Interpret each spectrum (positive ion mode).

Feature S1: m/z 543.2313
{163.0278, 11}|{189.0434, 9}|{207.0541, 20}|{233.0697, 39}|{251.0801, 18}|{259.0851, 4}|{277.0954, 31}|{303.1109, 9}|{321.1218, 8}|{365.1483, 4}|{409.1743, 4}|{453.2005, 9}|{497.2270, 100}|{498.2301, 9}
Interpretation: Ion formula probably C26H36N2NaO9+. Another ion of the same compound would help confirm this. (p = 0.69). RT 164 s.
Fragment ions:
m/z 251.0801 C13H12N2NaO2+
m/z 259.0851 C15H12N2NaO+
m/z 277.0954 C15H14N2NaO2+
m/z 303.1109 C17H16N2NaO2+
m/z 321.1218 C17H18N2NaO3+
m/z 365.1483 C19H22N2NaO4+
m/z 497.2270 C25H34N2NaO7+ loss of CH2O2

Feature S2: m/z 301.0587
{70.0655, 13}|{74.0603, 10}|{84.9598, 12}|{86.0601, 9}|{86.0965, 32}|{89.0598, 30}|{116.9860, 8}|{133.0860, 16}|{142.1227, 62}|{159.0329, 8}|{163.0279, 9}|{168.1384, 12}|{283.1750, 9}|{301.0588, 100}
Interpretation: Likely metal adduct ion. A better scan would help confirm this. (p = 0.78). RT 160 s.

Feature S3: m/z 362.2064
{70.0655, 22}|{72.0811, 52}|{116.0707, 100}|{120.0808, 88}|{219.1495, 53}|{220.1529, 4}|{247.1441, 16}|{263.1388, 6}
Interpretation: [M+H]+ of C19H27N3O4; a weak lead is Val-Phe-Pro, CC(C)C(N)C(=O)NC(Cc1ccccc1)C(=O)N1CCCC1C(=O)O or something close to it. (p = 0.51). RT 156 s.
Fragment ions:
m/z 70.0655 C4H8N+
m/z 72.0811 C4H10N+
m/z 116.0707 C5H10NO2+
m/z 120.0808 C8H10N+
m/z 219.1495 C13H19N2O+
m/z 247.1441 C14H19N2O2+
m/z 263.1388 C14H19N2O3+ loss of C5H9NO
Structure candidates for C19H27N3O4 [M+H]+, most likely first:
Val-Phe-Pro, CC(C)C(N)C(=O)NC(Cc1ccccc1)C(=O)N1CCCC1C(=O)O, p=0.43
other, p=0.57

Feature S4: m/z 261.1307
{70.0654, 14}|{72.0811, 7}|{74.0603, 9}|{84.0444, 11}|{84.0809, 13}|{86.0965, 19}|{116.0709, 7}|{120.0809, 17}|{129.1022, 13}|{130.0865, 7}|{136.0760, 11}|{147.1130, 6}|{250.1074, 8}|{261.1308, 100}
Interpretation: Low-mass fragments fit 136.0760 C8H10NO+, 130.0865 C6H12NO2+, 129.1022 C6H13N2O+, 120.0809 C8H10N+, 116.0709 C5H10NO2+, 86.0965 C5H12N+, 84.0809 C5H10N+, 84.0444 C4H6NO+, 74.0603 C3H8NO+, 72.0811 C4H10N+, 70.0654 C4H8N+. Often a marker: 136.0760 (tyrosine immonium), 120.0809 (phenylalanine immonium), 86.0965 (leucine or isoleucine immonium); isomers are possible. Ranked ion formulas (unconfirmed): C8H17N6O4+ (score 0.23, explains 81%). RT 154 s.

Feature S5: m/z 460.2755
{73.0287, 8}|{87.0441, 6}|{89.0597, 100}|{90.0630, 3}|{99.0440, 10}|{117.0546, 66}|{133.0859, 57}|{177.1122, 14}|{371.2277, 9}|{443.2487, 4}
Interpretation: [M+NH4]+ of C19H38O11, probably COC(=O)COCCOCCOCCOCCOCCOCCOCCOCCO. (p = 0.72). RT 167 s.
Fragment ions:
m/z 73.0287 C3H5O2+
m/z 87.0441 C4H7O2+
m/z 89.0597 C4H9O2+
m/z 99.0440 C5H7O2+
m/z 117.0546 C5H9O3+
m/z 177.1122 C8H17O4+
m/z 371.2277 C16H35O9+ loss of C3H7NO2
Structure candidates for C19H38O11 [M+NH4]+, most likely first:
COC(=O)COCCOCCOCCOCCOCCOCCOCCOCCO, p=0.72
O=C(O)CCOCCOCCOCCOCCOCCOCCOCCOCCO, p=0.05
other, p=0.23

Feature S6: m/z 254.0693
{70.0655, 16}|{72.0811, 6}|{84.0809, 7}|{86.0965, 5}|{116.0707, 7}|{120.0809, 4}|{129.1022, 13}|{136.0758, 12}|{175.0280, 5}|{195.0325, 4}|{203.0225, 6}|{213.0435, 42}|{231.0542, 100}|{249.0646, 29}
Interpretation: Likely metal adduct ion. (p = 0.53). RT 159 s.

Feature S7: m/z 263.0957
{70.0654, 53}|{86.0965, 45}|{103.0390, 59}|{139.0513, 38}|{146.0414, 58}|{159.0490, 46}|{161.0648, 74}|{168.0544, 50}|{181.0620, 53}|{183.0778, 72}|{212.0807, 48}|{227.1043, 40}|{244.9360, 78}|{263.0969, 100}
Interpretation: Low-mass fragments fit 103.0390 C4H7O3+, 70.0654 C4H8N+. Often a marker: 70.0654 (proline immonium); isomers are possible. RT 167 s.

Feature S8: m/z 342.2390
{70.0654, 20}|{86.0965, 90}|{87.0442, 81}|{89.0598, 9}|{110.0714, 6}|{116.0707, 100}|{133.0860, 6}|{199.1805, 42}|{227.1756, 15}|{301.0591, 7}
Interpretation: [M+H]+ of C17H31N3O4; a weak lead is Ile-Ile-Pro, CCC(C)C(N)C(=O)NC(C(=O)N1CCCC1C(=O)O)C(C)CC or something close to it. (p = 0.52). RT 160 s.
Fragment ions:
m/z 70.0654 C4H8N+
m/z 86.0965 C5H12N+
m/z 87.0442 C4H7O2+
m/z 110.0714 C5H8N3+
m/z 116.0707 C5H10NO2+
m/z 199.1805 C11H23N2O+
m/z 227.1756 C12H23N2O2+
Structure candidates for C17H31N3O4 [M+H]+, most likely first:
Ile-Ile-Pro, CCC(C)C(N)C(=O)NC(C(=O)N1CCCC1C(=O)O)C(C)CC, p=0.24
Ile-Leu-Pro, CCC(C)C(N)C(=O)NC(CC(C)C)C(=O)N1CCCC1C(=O)O, p=0.08
Leu-Ile-Pro, CCC(C)C(NC(=O)C(N)CC(C)C)C(=O)N1CCCC1C(=O)O, p=0.05
Leu-Leu-Pro, CC(C)CC(N)C(=O)NC(CC(C)C)C(=O)N1CCCC1C(=O)O, p=0.05
other, p=0.58

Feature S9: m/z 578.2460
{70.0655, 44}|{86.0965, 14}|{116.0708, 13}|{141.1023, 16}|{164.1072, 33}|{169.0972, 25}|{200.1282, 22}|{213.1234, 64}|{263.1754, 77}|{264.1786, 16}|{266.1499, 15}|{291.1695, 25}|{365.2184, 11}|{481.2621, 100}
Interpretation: Ion formula probably C20H45NNaO14S+. Another ion of the same compound would help confirm this. (p = 0.87). RT 153 s.
Fragment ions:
m/z 70.0655 C4H8N+
m/z 86.0965 C5H12N+
m/z 116.0708 C5H10NO2+
m/z 164.1072 C10H14NO+
m/z 200.1282 C10H18NO3+
m/z 365.2184 C17H33O8+
m/z 481.2621 C20H42NaO11+ loss of H3NO3S

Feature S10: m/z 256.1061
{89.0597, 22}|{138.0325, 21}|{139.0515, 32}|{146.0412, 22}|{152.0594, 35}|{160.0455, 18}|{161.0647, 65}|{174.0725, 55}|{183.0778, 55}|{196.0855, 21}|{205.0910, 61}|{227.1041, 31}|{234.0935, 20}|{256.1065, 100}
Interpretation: Mass differences fit C2H4O2 to 196.0855. Low-mass fragments fit 89.0597 C4H9O2+. Often a marker: 89.0597 (polyethylene glycol unit); isomers are possible. RT 164 s.

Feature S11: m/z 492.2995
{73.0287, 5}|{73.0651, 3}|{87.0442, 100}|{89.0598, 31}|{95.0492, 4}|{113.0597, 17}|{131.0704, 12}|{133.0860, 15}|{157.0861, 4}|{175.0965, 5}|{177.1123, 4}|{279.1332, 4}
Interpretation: [M+NH4]+ of C20H42O12; a weak lead is OCCOCCOCCOCCOCCOOCCOCCOCCOCCOCCO or something close to it. (p = 0.52). RT 158 s.
Fragment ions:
m/z 73.0287 C3H5O2+
m/z 87.0442 C4H7O2+
m/z 89.0598 C4H9O2+
m/z 95.0492 C6H7O+
m/z 113.0597 C6H9O2+
m/z 131.0704 C6H11O3+
m/z 175.0965 C8H15O4+
Structure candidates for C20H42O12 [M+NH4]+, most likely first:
OCCOCCOCCOCCOCCOOCCOCCOCCOCCOCCO, p=0.20
other, p=0.80

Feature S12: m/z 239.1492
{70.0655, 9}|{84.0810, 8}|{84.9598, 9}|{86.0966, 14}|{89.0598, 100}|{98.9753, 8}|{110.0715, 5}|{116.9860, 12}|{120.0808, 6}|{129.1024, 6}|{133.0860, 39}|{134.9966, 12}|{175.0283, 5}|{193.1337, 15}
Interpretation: Low-mass fragments fit 129.1024 C6H13N2O+, 120.0808 C8H10N+, 110.0715 C5H8N3+, 89.0598 C4H9O2+, 86.0966 C5H12N+, 84.0810 C5H10N+, 70.0655 C4H8N+. Often a marker: 89.0598 (polyethylene glycol unit); isomers are possible. RT 153 s.

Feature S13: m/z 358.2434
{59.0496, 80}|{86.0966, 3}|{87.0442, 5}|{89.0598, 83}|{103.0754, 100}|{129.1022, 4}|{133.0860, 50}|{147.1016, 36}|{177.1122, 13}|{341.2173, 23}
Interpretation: [M+NH4]+ of C15H32O8, probably COCCOCCOCCOCCOCCOCCOCCO. (p = 0.74). RT 157 s.
Fragment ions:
m/z 59.0496 C3H7O+
m/z 87.0442 C4H7O2+
m/z 89.0598 C4H9O2+
m/z 103.0754 C5H11O2+
m/z 147.1016 C7H15O3+
m/z 177.1122 C8H17O4+
m/z 341.2173 C15H33O8+ loss of NH3
Structure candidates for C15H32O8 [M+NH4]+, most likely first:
COCCOCCOCCOCCOCCOCCOCCO, p=0.74
other, p=0.26

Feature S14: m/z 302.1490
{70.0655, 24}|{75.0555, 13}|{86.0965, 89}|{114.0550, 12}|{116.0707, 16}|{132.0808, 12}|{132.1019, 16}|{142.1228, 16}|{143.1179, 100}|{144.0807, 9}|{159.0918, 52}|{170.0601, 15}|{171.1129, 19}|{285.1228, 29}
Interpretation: [M+H]+ of C16H19N3O3; probably trp-pro, NC(Cc1c[nH]c2ccccc12)C(=O)N1CCCC1C(=O)O or a near isomer. (p = 0.78). RT 158 s.
Fragment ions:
m/z 70.0655 C4H8N+
m/z 75.0555 C2H7N2O+
m/z 86.0965 C5H12N+
m/z 114.0550 C5H8NO2+
m/z 116.0707 C5H10NO2+
m/z 132.0808 C9H10N+
m/z 132.1019 C6H14NO2+
m/z 142.1228 C8H16NO+
m/z 143.1179 C7H15N2O+
m/z 144.0807 C10H10N+
m/z 159.0918 C10H11N2+
m/z 170.0601 C11H8NO+
m/z 171.1129 C8H15N2O2+
m/z 285.1228 C16H17N2O3+ loss of NH3
Structure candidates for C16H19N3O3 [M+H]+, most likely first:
trp-pro, NC(Cc1c[nH]c2ccccc12)C(=O)N1CCCC1C(=O)O, p=0.78
other, p=0.22

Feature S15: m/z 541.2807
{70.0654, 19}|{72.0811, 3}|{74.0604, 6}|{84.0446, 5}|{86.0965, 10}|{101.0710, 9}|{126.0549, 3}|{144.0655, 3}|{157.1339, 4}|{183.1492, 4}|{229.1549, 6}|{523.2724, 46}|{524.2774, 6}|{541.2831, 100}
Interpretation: Low-mass fragments fit 157.1339 C8H17N2O+, 144.0655 C6H10NO3+, 126.0549 C6H8NO2+, 101.0710 C4H9N2O+, 86.0965 C5H12N+, 84.0446 C4H6NO+, 74.0604 C3H8NO+, 72.0811 C4H10N+, 70.0654 C4H8N+. Often a marker: 86.0965 (leucine or isoleucine immonium), 70.0654 (proline immonium); isomers are possible. Ranked ion formulas (unconfirmed): C32H37N4O4+ (score 0.39, explains 100%). RT 167 s.

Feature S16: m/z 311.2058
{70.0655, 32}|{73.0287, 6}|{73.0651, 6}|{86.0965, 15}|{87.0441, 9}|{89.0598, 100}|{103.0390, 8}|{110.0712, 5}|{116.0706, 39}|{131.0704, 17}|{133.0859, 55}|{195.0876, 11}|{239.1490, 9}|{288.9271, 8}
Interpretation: Low-mass fragments fit 116.0706 C5H10NO2+, 110.0712 C5H8N3+, 103.0390 C4H7O3+, 89.0598 C4H9O2+, 87.0441 C4H7O2+, 86.0965 C5H12N+, 73.0651 C4H9O+, 73.0287 C3H5O2+, 70.0655 C4H8N+. Often a marker: 89.0598 (polyethylene glycol unit), 70.0655 (proline immonium); isomers are possible. RT 161 s.

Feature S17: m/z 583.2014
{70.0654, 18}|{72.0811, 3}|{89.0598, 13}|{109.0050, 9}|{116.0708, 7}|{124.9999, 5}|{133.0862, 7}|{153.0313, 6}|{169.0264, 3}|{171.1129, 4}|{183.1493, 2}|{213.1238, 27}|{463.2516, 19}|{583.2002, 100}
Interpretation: Ion formula probably C23H36KN4O11+. Another ion of the same compound would help confirm this. (p = 0.52). RT 152 s.
Fragment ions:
m/z 70.0654 C4H8N+
m/z 72.0811 C4H10N+
m/z 89.0598 C4H9O2+
m/z 109.0050 C4H6KO+
m/z 116.0708 C5H10NO2+
m/z 124.9999 C4H6KO2+
m/z 153.0313 C6H10KO2+
m/z 169.0264 C6H10KO3+
m/z 171.1129 C8H15N2O2+
m/z 183.1493 C10H19N2O+
m/z 213.1238 C10H17N2O3+
m/z 583.2002 C23H36KN4O11+ (precursor)

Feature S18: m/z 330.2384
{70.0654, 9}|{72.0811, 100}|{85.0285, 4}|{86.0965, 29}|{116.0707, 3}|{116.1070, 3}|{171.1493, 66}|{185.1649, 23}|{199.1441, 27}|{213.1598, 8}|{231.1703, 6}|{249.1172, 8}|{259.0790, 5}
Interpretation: C16H32N3O4+; most likely C16H31N3O4 as [M+H]+. No structure assigned. (p = 0.98). RT 158 s.
Fragment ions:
m/z 70.0654 C4H8N+
m/z 72.0811 C4H10N+
m/z 86.0965 C5H12N+
m/z 171.1493 C9H19N2O+
m/z 185.1649 C10H21N2O+
m/z 199.1441 C10H19N2O2+
m/z 213.1598 C11H21N2O2+
m/z 231.1703 C11H23N2O3+ loss of C5H9NO
Structure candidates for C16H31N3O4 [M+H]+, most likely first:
Val-Val-Leu, CC(C)CC(NC(=O)C(NC(=O)C(N)C(C)C)C(C)C)C(=O)O, p=0.29
Val-Val-Ile, CCC(C)C(NC(=O)C(NC(=O)C(N)C(C)C)C(C)C)C(=O)O, p=0.18
other, p=0.53

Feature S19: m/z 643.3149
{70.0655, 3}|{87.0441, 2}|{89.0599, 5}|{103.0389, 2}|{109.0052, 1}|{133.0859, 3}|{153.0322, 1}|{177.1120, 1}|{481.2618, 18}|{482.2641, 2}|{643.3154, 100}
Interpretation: Mass differences fit C6H10O5 to 481.2618. Low-mass fragments fit 103.0389 C4H7O3+, 89.0599 C4H9O2+, 87.0441 C4H7O2+, 70.0655 C4H8N+. Often a marker: 89.0599 (polyethylene glycol unit), 70.0655 (proline immonium); isomers are possible. RT 153 s.

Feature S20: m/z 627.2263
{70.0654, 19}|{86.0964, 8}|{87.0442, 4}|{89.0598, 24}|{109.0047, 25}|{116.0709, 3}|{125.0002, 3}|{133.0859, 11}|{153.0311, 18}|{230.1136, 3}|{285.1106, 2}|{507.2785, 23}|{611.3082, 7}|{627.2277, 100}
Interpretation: Low-mass fragments fit 116.0709 C5H10NO2+, 89.0598 C4H9O2+, 87.0442 C4H7O2+, 86.0964 C5H12N+, 70.0654 C4H8N+. Often a marker: 89.0598 (polyethylene glycol unit), 86.0964 (leucine or isoleucine immonium), 70.0654 (proline immonium); isomers are possible. RT 160 s.

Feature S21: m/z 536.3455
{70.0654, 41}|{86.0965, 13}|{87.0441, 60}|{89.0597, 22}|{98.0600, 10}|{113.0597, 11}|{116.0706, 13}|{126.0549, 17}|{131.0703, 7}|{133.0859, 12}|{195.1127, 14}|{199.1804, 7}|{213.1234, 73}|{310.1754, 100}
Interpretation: C27H46N5O6+; most likely C27H45N5O6 as [M+H]+. No structure assigned. (p = 0.71). RT 166 s.
Fragment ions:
m/z 70.0654 C4H8N+
m/z 86.0965 C5H12N+
m/z 87.0441 C4H7O2+
m/z 98.0600 C5H8NO+
m/z 113.0597 C6H9O2+
m/z 116.0706 C5H10NO2+
m/z 126.0549 C6H8NO2+
m/z 131.0703 C6H11O3+
m/z 195.1127 C10H15N2O2+
m/z 199.1804 C11H23N2O+
m/z 213.1234 C10H17N2O3+
m/z 310.1754 C15H24N3O4+

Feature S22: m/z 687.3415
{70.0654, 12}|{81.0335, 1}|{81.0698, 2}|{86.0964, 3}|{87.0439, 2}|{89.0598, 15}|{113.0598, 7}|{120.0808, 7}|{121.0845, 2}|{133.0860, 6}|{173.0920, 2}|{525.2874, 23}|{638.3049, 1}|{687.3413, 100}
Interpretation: Mass differences fit C6H10O5 to 525.2874. Low-mass fragments fit 173.0920 C7H13N2O3+, 120.0808 C8H10N+, 113.0598 C6H9O2+, 89.0598 C4H9O2+, 87.0439 C4H7O2+, 86.0964 C5H12N+, 81.0698 C6H9+, 81.0335 C5H5O+, 70.0654 C4H8N+. Often a marker: 120.0808 (phenylalanine immonium), 89.0598 (polyethylene glycol unit), 70.0654 (proline immonium); isomers are possible. RT 162 s.

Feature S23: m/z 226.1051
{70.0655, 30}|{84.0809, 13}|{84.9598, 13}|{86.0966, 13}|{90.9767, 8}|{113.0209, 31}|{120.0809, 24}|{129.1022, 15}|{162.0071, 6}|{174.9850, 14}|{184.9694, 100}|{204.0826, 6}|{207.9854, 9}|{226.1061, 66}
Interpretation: Ion formula probably C9H17NNaO4+. Another ion of the same compound would help confirm this. RT 152 s.

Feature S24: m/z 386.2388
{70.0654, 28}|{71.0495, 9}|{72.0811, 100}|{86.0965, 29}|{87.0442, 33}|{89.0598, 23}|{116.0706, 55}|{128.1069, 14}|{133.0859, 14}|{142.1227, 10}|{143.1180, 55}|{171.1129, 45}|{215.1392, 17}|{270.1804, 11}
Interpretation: Composition C16H36NO9+; not identified further. A better scan would help confirm this. (p = 0.93). RT 162 s.
Fragment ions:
m/z 71.0495 C4H7O+
m/z 87.0442 C4H7O2+
m/z 89.0598 C4H9O2+

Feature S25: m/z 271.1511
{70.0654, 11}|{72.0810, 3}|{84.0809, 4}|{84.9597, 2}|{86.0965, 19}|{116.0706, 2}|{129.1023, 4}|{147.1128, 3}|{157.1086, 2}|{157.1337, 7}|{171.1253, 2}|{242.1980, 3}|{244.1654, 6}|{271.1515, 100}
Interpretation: Low-mass fragments fit 157.1086 C6H13N4O+, 147.1128 C6H15N2O2+, 129.1023 C6H13N2O+, 86.0965 C5H12N+, 84.0809 C5H10N+, 72.0810 C4H10N+, 70.0654 C4H8N+. Often a marker: 86.0965 (leucine or isoleucine immonium), 84.0809 (lysine or pipecolate immonium), 70.0654 (proline immonium); isomers are possible. Ranked ion formulas (unconfirmed): C10H19N6O3+ (score 0.13, explains 75%). RT 168 s.

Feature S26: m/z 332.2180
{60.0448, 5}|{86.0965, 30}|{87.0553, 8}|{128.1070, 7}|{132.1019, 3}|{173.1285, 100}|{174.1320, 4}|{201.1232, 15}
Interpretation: [M+H]+ of C15H29N3O5; a weak lead is Ser-Ile-Leu, CCC(C)C(NC(=O)C(N)CO)C(=O)NC(CC(C)C)C(=O)O or something close to it. (p = 0.51). RT 163 s.
Fragment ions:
m/z 60.0448 C2H6NO+
m/z 86.0965 C5H12N+
m/z 87.0553 C3H7N2O+
m/z 128.1070 C7H14NO+
m/z 173.1285 C8H17N2O2+
m/z 201.1232 C9H17N2O3+
Structure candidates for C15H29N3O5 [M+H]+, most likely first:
Ser-Ile-Ile, CCC(C)C(NC(=O)C(NC(=O)C(N)CO)C(C)CC)C(=O)O, p=0.16
Ser-Ile-Leu, CCC(C)C(NC(=O)C(N)CO)C(=O)NC(CC(C)C)C(=O)O, p=0.10
Ser-Leu-Leu, CC(C)CC(NC(=O)C(CC(C)C)NC(=O)C(N)CO)C(=O)O, p=0.04
Ser-Leu-Ile, CCC(C)C(NC(=O)C(CC(C)C)NC(=O)C(N)CO)C(=O)O, p=0.04
other, p=0.66

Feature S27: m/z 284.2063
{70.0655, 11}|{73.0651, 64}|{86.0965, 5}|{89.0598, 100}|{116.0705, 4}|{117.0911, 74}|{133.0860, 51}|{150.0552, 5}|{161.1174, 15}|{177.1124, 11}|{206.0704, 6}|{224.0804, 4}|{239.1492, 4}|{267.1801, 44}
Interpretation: Tentatively 3,6,9,12,15-Pentaoxaheptadecan-1-ol, CCOCCOCCOCCOCCOCCO (C12H26O6, [M+NH4]+). (p = 0.61). RT 152 s.
Fragment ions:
m/z 73.0651 C4H9O+
m/z 89.0598 C4H9O2+
m/z 117.0911 C6H13O2+
m/z 267.1801 C12H27O6+ loss of NH3
Structure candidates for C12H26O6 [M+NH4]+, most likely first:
3,6,9,12,15-Pentaoxaheptadecan-1-ol, CCOCCOCCOCCOCCOCCO, p=0.61
other, p=0.39

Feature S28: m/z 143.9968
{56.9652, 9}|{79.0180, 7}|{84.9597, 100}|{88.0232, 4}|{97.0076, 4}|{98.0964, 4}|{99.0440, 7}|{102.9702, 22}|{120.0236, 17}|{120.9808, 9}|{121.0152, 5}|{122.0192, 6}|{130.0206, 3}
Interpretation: Likely inorganic or metal-containing ion. (p = 0.80). RT 166 s.

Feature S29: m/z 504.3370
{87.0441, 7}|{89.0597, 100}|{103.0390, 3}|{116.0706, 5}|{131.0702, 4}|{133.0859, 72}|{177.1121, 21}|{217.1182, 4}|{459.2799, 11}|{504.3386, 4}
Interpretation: Tentatively CCOCCOCCOCCOCCOCCOCCOCCOCCOCCOCCO (C22H46O11, [M+NH4]+). Likely class: Organooxygen compounds. (p = 0.63). RT 164 s.
Fragment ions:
m/z 87.0441 C4H7O2+
m/z 89.0597 C4H9O2+
m/z 177.1121 C8H17O4+
m/z 459.2799 C20H43O11+ loss of C2H7N
m/z 504.3386 C22H50NO11+ (precursor)
Structure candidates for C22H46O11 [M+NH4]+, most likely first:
CCOCCOCCOCCOCCOCCOCCOCCOCCOCCOCCO, p=0.63
OCCOCCOCCOCCOCCCCOCCOCCOCCOCCOCCO, p=0.03
other, p=0.34

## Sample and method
Source: Homo sapiens
MS platform: Q Exactive
Study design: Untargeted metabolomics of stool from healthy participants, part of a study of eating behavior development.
Extract: ethanol-water (9:1)
Method: C18 RP-UHPLC, Q Exactive, positive mode
Clinical group: healthy
Material: stool
Data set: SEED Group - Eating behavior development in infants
Tags: Metabolomics
